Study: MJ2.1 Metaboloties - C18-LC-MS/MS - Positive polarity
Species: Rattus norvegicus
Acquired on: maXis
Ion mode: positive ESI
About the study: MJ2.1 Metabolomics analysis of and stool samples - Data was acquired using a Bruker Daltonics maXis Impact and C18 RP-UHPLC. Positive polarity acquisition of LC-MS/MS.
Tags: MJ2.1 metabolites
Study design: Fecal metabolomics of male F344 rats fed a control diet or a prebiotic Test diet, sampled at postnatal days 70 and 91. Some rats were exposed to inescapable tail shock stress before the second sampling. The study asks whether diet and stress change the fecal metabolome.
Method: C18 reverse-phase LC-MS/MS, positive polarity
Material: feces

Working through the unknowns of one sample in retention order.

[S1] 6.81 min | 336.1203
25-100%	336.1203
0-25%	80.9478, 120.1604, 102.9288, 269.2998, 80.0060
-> Best ion formula, uncertain: C18H19NNaO4+. This ion alone may not settle the call.

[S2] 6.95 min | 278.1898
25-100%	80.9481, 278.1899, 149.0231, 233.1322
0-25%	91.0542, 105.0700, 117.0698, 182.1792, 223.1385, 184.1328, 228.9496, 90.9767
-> Ion formula C20H24N+; adduct and structure open.

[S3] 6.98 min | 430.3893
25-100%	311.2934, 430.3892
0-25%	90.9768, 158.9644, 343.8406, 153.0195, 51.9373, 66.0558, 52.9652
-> [M]+ of C25H52NO4; a weak lead is bis(2-hydroxyethyl)-methyl-(2-octadecanoyloxyethyl)azanium, CCCCCCCCCCCCCCCCCC(=O)OCC[N+](C)(CCO)CCO or something close to it. Confidence 0.51.
Assigned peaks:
311.2934 = C20H39O2+
430.3892 = C25H52NO4+ precursor
Candidates, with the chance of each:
bis(2-hydroxyethyl)-methyl-(2-octadecanoyloxyethyl)azanium, CCCCCCCCCCCCCCCCCC(=O)OCC[N+](C)(CCO)CCO as [M]+, p=0.35
2-(2-prop-2-enoxyethoxy)ethyl octadecanoate, C=CCOCCOCCOC(=O)CCCCCCCCCCCCCCCCC as [M+NH4]+, p=0.04
2-[2-[2-(methylamino)ethoxy]ethoxy]ethyl octadecanoate, CCCCCCCCCCCCCCCCCC(=O)OCCOCCOCCNC as [M+H]+, p=0.03
not listed, p=0.58

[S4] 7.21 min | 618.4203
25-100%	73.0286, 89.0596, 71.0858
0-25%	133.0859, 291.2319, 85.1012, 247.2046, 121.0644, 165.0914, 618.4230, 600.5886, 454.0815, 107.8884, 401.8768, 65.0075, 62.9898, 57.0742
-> Best ion formula, uncertain: C32H60NO10+. Confidence 0.63.
Assigned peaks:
71.0858 = C5H11+
73.0286 = C3H5O2+
85.1012 = C6H13+
89.0596 = C4H9O2+
121.0644 = C8H9O+
133.0859 = C6H13O3+
165.0914 = C10H13O2+
247.2046 = C17H27O+
291.2319 = C19H31O2+
618.4230 = C32H60NO10+ precursor
Candidates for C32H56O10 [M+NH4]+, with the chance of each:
CCCCCCCCCc1ccc(OCCOCCOCCOCCOCCOCCOCCOCCOC=O)cc1 (in silico), p=0.10
CCCCCCCCCc1ccc(OCCOCCOCCOCCOCCOCCOCCOCCC(=O)O)cc1, p=0.04
not listed, p=0.86

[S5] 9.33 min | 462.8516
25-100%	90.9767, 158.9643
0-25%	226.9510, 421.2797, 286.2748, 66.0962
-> Likely salt cluster ion: C4H8O10Cl2Na6K+. Confidence 0.87.
